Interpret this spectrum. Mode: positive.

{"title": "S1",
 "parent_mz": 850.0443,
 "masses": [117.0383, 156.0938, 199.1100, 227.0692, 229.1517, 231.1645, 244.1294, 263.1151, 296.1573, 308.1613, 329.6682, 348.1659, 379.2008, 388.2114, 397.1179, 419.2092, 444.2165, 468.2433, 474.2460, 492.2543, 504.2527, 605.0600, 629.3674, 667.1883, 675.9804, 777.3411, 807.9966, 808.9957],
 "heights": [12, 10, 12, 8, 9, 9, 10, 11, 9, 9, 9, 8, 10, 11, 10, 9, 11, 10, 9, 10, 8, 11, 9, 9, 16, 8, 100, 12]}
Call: Precursor loses C3H6 to 807.9966. Formula: undetermined. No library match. RT 1.4 min.

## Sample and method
Study organism: Homo sapiens
Mass spectrometer: maXis
Study design: Clinical bacterial isolates from cystic fibrosis patients were grown on Todd Hewitt agar and profiled by LC-MS. Runs include isolates of several species plus blanks and mixed controls.
Preparation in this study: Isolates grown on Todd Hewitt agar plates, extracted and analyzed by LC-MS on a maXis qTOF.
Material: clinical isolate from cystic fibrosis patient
Medium: Todd Hewitt agar
Dataset: CF Strains Todd Hewitt Agar
MassIVE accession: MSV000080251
